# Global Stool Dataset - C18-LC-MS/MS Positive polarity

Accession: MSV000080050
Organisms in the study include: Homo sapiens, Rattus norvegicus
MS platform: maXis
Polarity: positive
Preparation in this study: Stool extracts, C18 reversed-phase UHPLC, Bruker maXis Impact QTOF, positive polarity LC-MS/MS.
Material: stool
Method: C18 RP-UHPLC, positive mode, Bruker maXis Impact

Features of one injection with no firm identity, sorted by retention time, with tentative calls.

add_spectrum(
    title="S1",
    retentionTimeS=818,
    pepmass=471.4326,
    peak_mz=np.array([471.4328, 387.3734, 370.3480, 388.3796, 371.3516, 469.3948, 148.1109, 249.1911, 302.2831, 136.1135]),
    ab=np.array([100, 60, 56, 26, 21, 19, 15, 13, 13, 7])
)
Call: Fragments with one fitting formula: 136.1135 C9H14N+. Formula candidates: C31H55N2O+ (50% of fragment height).

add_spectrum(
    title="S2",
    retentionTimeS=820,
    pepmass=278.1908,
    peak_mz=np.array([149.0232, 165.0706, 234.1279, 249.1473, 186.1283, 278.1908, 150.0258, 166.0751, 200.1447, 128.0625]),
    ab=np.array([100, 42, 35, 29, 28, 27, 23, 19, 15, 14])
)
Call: Best ion formula, uncertain: C20H24N+. This scan alone may not settle the call. Much of the strong signal is not assigned to this ion.

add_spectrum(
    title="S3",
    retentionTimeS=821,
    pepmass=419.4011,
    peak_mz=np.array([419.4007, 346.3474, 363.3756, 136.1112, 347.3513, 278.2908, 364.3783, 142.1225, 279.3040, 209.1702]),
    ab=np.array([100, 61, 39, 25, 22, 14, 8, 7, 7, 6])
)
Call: Formula candidates: C27H51N2O+ (58% of fragment height).

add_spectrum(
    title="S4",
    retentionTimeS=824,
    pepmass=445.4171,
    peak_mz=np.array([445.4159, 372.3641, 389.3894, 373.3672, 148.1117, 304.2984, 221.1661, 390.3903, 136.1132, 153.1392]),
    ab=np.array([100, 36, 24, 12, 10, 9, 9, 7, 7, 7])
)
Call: Fragments with one fitting formula: 153.1392 C9H17N2+, 136.1132 C9H14N+.

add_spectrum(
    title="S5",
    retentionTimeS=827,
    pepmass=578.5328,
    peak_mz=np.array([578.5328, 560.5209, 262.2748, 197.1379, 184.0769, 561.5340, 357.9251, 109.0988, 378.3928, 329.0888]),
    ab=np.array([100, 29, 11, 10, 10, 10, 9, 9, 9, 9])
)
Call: Likely inorganic or metal-containing ion. This scan alone may not settle the call.

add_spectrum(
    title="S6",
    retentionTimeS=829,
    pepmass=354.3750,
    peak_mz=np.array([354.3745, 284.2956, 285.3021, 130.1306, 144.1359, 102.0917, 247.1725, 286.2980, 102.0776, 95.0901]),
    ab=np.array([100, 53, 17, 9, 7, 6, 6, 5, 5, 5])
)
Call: Main product ions: 284.2956 C18H38NO+, 102.0917 C5H12NO+. Likely formula C23H47NO ([M+H]+, ion C23H48NO+). Likely class: Fatty Acyls.
Ranked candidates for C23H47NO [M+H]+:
amylamine-C18:0, CCCCCCCCCCCCCCCCCC(=O)NCCCCC: 7%
N-(3-methylbutyl)octadecanamide, CCCCCCCCCCCCCCCCCC(=O)NCCC(C)C: 5%
other: 88%

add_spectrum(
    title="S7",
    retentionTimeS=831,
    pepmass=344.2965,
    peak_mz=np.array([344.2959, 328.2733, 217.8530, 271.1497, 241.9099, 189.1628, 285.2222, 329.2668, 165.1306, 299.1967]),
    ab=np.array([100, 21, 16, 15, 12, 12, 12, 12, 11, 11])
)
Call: Losses from the precursor: C3H9N to 285.2222. Best ion formula, uncertain: C23H38NO+. This scan alone may not settle the call.

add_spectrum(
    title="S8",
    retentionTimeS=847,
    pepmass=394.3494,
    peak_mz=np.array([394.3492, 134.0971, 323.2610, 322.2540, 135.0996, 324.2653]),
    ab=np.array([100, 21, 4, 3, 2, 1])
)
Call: Main product ions: 322.2540 C23H32N+, 134.0971 C9H12N+. [M+H]+ of C28H43N, probably DODPA, CC(C)(C)CC(C)(C)c1ccc(Nc2ccc(C(C)(C)CC(C)(C)C)cc2)cc1. Likely class: Benzene and substituted derivatives.
Ranked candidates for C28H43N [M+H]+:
DODPA, CC(C)(C)CC(C)(C)c1ccc(Nc2ccc(C(C)(C)CC(C)(C)C)cc2)cc1: 71%
CCCCCC(C)(C)c1ccc(Nc2ccc(C(C)(C)CCCCC)cc2)cc1: 12%
CCC(C)(C)C(C)(C)c1ccc(Nc2ccc(C(C)(C)C(C)(C)CC)cc2)cc1: 4%
other: 13%

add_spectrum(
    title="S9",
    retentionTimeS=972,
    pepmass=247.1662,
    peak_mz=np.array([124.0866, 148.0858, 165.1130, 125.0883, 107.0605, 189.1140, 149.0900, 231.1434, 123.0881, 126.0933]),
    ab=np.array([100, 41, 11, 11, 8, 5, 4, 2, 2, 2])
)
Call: Best ion formula, uncertain: C12H19N6+. This scan alone may not settle the call.

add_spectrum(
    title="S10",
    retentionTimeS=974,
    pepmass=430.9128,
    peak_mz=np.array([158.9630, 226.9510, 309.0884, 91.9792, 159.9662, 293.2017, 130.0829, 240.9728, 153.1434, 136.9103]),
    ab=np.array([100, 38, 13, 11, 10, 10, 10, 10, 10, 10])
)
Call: Likely inorganic or metal-containing ion. This scan alone may not settle the call.

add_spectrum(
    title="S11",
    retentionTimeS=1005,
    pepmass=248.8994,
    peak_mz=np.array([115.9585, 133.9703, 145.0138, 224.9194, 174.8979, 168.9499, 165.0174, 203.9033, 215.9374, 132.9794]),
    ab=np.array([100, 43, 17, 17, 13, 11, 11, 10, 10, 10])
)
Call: Best ion formula, uncertain: C8H3BrNaOS+. Much of the strong signal is not assigned to this ion.

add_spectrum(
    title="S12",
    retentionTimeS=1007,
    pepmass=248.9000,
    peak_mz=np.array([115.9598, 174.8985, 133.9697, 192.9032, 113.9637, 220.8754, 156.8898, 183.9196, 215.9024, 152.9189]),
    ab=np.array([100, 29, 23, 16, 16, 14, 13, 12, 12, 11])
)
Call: Likely inorganic or metal-containing ion. This scan alone may not settle the call.

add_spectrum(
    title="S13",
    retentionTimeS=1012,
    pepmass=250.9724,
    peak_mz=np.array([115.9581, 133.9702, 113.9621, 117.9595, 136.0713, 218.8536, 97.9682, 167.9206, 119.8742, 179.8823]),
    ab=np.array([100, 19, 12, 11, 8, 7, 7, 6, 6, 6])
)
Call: Formula candidates: C7H8ClN2O2S2+ (48% of fragment height).

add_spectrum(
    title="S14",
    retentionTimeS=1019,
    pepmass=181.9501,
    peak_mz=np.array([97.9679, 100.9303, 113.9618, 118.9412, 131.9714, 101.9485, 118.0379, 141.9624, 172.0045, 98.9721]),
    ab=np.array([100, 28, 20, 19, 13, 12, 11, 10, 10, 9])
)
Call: Likely inorganic or metal-containing ion. This scan alone may not settle the call.
